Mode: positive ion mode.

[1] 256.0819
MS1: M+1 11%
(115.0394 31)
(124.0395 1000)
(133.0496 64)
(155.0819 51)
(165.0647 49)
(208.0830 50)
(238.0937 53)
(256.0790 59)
Likely ribosylnicotinic acid, O=C([O-])c1ccc[n+](C2OC(CO)C(O)C2O)c1 (C11H14NO6, [M]+). Class: Organooxygen compounds. Confidence 0.82. tR 7.9 min. Energy setting: 30.
Ranked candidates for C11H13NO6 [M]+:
  ribosylnicotinic acid, O=C([O-])c1ccc[n+](C2OC(CO)C(O)C2O)c1 82%
  none of these 18%
Annotated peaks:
  m/z 124.0395 C6H6NO2+
  m/z 133.0496 C5H9O4+
  m/z 256.0790 C11H14NO6+ precursor

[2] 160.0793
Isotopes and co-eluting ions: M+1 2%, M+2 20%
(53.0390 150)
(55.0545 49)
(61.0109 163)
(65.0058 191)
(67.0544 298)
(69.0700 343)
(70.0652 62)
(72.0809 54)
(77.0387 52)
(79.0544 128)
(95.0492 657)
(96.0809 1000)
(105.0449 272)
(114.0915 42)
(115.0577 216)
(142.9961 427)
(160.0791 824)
Tentatively 6-methylsulfinylhexanenitrile, C[S+]([O-])CCCCCC#N (C7H13NOS, [M+H]+). Confidence 0.52. tR 7.9 min. Energy setting: 30.
Ranked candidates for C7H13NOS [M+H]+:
  6-methylsulfinylhexanenitrile, C[S+]([O-])CCCCCC#N 52%
  6-(methylthio)hexanenitrile oxide, CSCCCCCC#[N+][O-] 7%
  none of these 41%
Annotated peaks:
  m/z 53.0390 C4H5+
  m/z 55.0545 C4H7+
  m/z 61.0109 C2H5S+ (C5H9NO lost)
  m/z 65.0058 CH5OS+ (C6H9N lost)
  m/z 67.0544 C5H7+ (C2H7NOS lost)
  m/z 69.0700 C5H9+ (C2H5NOS lost)
  m/z 70.0652 C4H8N+ (C3H6OS lost)
  m/z 72.0809 C4H10N+ (C3H4OS lost)
  m/z 77.0387 C6H5+ (CH9NOS lost)
  m/z 79.0544 C6H7+ (CH7NOS lost)
  m/z 95.0492 C6H7O+ (CH7NS lost)
  m/z 96.0809 C6H10N+ (CH4OS lost)
  m/z 114.0915 C6H12NO+ (CH2S lost)
  m/z 115.0577 C6H11S+ (CH3NO lost)
  m/z 160.0791 C7H14NOS+ precursor

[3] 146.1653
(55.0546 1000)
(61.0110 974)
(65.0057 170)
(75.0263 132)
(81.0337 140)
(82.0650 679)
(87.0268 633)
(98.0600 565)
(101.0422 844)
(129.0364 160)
[M+H]+ of C7H19N3; probably spermidine, NCCCCNCCCN or a near isomer. Much of the strong signal is not assigned to this ion. The spectrum may be mixed. tR 7.9 min. Energy setting: 30.

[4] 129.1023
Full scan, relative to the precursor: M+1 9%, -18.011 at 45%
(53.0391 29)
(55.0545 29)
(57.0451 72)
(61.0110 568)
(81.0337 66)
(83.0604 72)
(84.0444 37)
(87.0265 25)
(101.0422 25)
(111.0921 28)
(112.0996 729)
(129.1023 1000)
C6H13N2O+; most likely C6H12N2O as [M+H]+. No structure assigned. Confidence 0.89. tR 7.9 min. Energy setting: 30.
Ranked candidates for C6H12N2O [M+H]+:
  N-(3,4,5,6-tetrahydro-2H-azepin-7-yl)hydroxylamine, ONC1=NCCCCC1 19%
  1-oxido-4-aza-1-azoniabicyclo[2.2.2]octane, [O-][N+]12CCN(CC1)CC2 7%
  none of these 74%
Annotated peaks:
  m/z 55.0545 C4H7+ (C2H6N2O lost)
  m/z 57.0451 C2H5N2+ (C4H8O lost)
  m/z 83.0604 C4H7N2+ (C2H6O lost)
  m/z 84.0444 C4H6NO+ (C2H7N lost)
  m/z 129.1023 C6H13N2O+ precursor

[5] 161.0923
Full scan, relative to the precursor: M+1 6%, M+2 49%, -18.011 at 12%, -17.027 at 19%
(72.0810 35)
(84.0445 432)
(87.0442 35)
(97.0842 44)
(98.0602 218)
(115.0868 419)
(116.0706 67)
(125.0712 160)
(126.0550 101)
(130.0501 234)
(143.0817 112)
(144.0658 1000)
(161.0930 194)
Tentatively N5-methylglutamine, CNC(=O)CCC(N)C(=O)O (C6H12N2O3, [M+H]+). Class: Carboxylic acids and derivatives. Confidence 0.68. tR 7.9 min. Energy setting: 30.
Ranked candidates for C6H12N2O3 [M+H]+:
  N5-methylglutamine, CNC(=O)CCC(N)C(=O)O 68%
  none of these 32%
Annotated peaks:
  m/z 84.0445 C4H6NO+ (C2H7NO2 lost)
  m/z 98.0602 C5H8NO+ (CH5NO2 lost)
  m/z 115.0868 C5H11N2O+ (CH2O2 lost)
  m/z 116.0706 C5H10NO2+ (CH3NO lost)
  m/z 125.0712 C6H9N2O+ (2 H2O lost)
  m/z 126.0550 C6H8NO2+ (H2O + NH3 lost)
  m/z 130.0501 C5H8NO3+ (CH5N lost)
  m/z 143.0817 C6H11N2O2+ (H2O lost)
  m/z 144.0658 C6H10NO3+ (NH3 lost)
  m/z 161.0930 C6H13N2O3+ precursor

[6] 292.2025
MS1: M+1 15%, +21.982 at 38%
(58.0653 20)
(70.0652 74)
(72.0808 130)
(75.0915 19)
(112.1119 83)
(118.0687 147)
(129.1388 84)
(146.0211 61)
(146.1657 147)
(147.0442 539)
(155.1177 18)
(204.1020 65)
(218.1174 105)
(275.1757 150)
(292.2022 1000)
Tentatively p-Coumaroyl spermidine, NCCCNCCCCNC(=O)C=Cc1ccc(O)cc1 (C16H25N3O2, [M+H]+). Confidence 0.53. tR 7.9 min. Energy setting: 30.
Ranked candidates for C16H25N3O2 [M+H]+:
  p-Coumaroyl spermidine, NCCCNCCCCNC(=O)C=Cc1ccc(O)cc1 53%
  NCCCCNCCCNC(=O)C=Cc1ccc(O)cc1 (in silico) 4%
  none of these 43%
Annotated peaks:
  m/z 70.0652 C4H8N+
  m/z 72.0808 C4H10N+
  m/z 112.1119 C7H14N+
  m/z 129.1388 C7H17N2+
  m/z 146.1657 C7H20N3+
  m/z 147.0442 C9H7O2+
  m/z 204.1020 C12H14NO2+ (C4H12N2 lost)
  m/z 218.1174 C13H16NO2+ (C3H10N2 lost)
  m/z 275.1757 C16H23N2O2+ (NH3 lost)
  m/z 292.2022 C16H26N3O2+ precursor

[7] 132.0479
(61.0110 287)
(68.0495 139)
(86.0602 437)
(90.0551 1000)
Ion formula C5H10NOS+; adduct and structure open. The spectrum may be mixed. tR 7.9 min. Energy setting: 30.

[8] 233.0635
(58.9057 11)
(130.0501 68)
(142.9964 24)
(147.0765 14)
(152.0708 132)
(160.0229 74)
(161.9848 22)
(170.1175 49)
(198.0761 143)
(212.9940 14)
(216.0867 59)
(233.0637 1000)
Ion formula C7H14NaO7+; adduct and structure open. This ion alone may not settle the call. The spectrum may be mixed. tR 7.9 min. Energy setting: 30.

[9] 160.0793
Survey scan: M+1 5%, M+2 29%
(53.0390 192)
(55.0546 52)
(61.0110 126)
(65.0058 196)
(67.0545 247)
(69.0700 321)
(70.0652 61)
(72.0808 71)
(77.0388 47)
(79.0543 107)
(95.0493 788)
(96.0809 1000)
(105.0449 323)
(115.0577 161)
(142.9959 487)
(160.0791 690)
Tentatively 6-methylsulfinylhexanenitrile, C[S+]([O-])CCCCCC#N (C7H13NOS, [M+H]+). Confidence 0.52. tR 7.9 min. Energy setting: 30.
Ranked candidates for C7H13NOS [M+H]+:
  6-methylsulfinylhexanenitrile, C[S+]([O-])CCCCCC#N 52%
  6-(methylthio)hexanenitrile oxide, CSCCCCCC#[N+][O-] 7%
  none of these 41%
Annotated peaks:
  m/z 53.0390 C4H5+
  m/z 55.0546 C4H7+
  m/z 61.0110 C2H5S+ (C5H9NO lost)
  m/z 65.0058 CH5OS+ (C6H9N lost)
  m/z 67.0545 C5H7+ (C2H7NOS lost)
  m/z 69.0700 C5H9+ (C2H5NOS lost)
  m/z 70.0652 C4H8N+ (C3H6OS lost)
  m/z 72.0808 C4H10N+ (C3H4OS lost)
  m/z 77.0388 C6H5+ (CH9NOS lost)
  m/z 79.0543 C6H7+ (CH7NOS lost)
  m/z 95.0493 C6H7O+ (CH7NS lost)
  m/z 96.0809 C6H10N+ (CH4OS lost)
  m/z 115.0577 C6H11S+ (CH3NO lost)
  m/z 160.0791 C7H14NOS+ precursor

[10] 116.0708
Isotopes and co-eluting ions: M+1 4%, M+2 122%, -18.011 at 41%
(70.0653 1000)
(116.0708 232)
C5H10NO2+; most likely C5H9NO2 as [M+H]+. No structure assigned. Class: Carboxylic acids and derivatives. This scan alone may not settle the call. Confidence 0.73. tR 8.0 min. Energy setting: 30.
Ranked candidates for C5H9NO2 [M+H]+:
  Proline, O=C(O)C1CCCN1 32%
  none of these 68%
Annotated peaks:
  m/z 70.0653 C4H8N+ (CH2O2 lost)
  m/z 116.0708 C5H10NO2+ precursor

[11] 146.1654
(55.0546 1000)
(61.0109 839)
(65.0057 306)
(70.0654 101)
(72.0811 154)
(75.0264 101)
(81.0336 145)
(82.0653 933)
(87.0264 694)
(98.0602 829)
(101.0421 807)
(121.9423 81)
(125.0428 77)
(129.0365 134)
[M+H]+ of C7H19N3; probably spermidine, NCCCCNCCCN or a near isomer. Much of the strong signal is not assigned to this ion. The spectrum may be mixed. tR 8.0 min. Energy setting: 30.

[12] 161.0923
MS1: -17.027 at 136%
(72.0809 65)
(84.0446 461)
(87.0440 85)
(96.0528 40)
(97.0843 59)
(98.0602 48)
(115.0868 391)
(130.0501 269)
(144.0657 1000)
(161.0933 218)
Tentatively N5-methylglutamine, CNC(=O)CCC(N)C(=O)O (C6H12N2O3, [M+H]+). Class: Carboxylic acids and derivatives. Confidence 0.69. tR 8.0 min. Energy setting: 30.
Ranked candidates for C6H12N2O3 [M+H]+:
  N5-methylglutamine, CNC(=O)CCC(N)C(=O)O 69%
  none of these 31%
Annotated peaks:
  m/z 72.0809 C4H10N+ (C2H3NO3 lost)
  m/z 84.0446 C4H6NO+ (C2H7NO2 lost)
  m/z 87.0440 C4H7O2+ (C2H6N2O lost)
  m/z 98.0602 C5H8NO+ (CH5NO2 lost)
  m/z 115.0868 C5H11N2O+ (CH2O2 lost)
  m/z 130.0501 C5H8NO3+ (CH5N lost)
  m/z 144.0657 C6H10NO3+ (NH3 lost)
  m/z 161.0933 C6H13N2O3+ precursor

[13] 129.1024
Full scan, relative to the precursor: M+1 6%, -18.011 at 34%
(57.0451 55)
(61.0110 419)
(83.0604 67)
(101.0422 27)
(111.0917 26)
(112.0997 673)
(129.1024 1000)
C6H13N2O+; most likely C6H12N2O as [M+H]+. No structure assigned. Confidence 0.89. tR 8.0 min. Energy setting: 30.
Ranked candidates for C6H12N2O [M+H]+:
  N-(3,4,5,6-tetrahydro-2H-azepin-7-yl)hydroxylamine, ONC1=NCCCCC1 19%
  1-oxido-4-aza-1-azoniabicyclo[2.2.2]octane, [O-][N+]12CCN(CC1)CC2 7%
  none of these 74%
Annotated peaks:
  m/z 57.0451 C2H5N2+ (C4H8O lost)
  m/z 83.0604 C4H7N2+ (C2H6O lost)
  m/z 129.1024 C6H13N2O+ precursor

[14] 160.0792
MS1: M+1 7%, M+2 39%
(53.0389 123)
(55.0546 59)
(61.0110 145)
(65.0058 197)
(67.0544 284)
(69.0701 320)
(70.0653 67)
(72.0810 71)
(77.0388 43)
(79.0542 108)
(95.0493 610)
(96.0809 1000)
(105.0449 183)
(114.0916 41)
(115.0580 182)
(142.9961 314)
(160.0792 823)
Tentatively 6-methylsulfinylhexanenitrile, C[S+]([O-])CCCCCC#N (C7H13NOS, [M+H]+). Confidence 0.52. tR 8.0 min. Energy setting: 30.
Ranked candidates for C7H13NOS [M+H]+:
  6-methylsulfinylhexanenitrile, C[S+]([O-])CCCCCC#N 52%
  6-(methylthio)hexanenitrile oxide, CSCCCCCC#[N+][O-] 7%
  none of these 41%
Annotated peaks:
  m/z 53.0389 C4H5+
  m/z 55.0546 C4H7+
  m/z 61.0110 C2H5S+ (C5H9NO lost)
  m/z 65.0058 CH5OS+ (C6H9N lost)
  m/z 67.0544 C5H7+ (C2H7NOS lost)
  m/z 69.0701 C5H9+ (C2H5NOS lost)
  m/z 70.0653 C4H8N+ (C3H6OS lost)
  m/z 72.0810 C4H10N+ (C3H4OS lost)
  m/z 77.0388 C6H5+ (CH9NOS lost)
  m/z 79.0542 C6H7+ (CH7NOS lost)
  m/z 95.0493 C6H7O+ (CH7NS lost)
  m/z 96.0809 C6H10N+ (CH4OS lost)
  m/z 114.0916 C6H12NO+ (CH2S lost)
  m/z 115.0580 C6H11S+ (CH3NO lost)
  m/z 160.0792 C7H14NOS+ precursor

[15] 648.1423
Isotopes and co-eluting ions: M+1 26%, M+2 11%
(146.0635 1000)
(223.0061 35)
Tentative formulas, best first: C20H35NNaO19S+ (100% of fragment height). Top candidate: [M+Na]+ of C20H35NO19S. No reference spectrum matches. tR 8.0 min. Energy setting: 30.

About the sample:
Source: Arabidopsis thaliana
Instrument: Thermo Q Exactive HF hybrid Orbitrap
Sample: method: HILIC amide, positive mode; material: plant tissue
Data set: Arabidopsis Nit1 knockout metabolomics
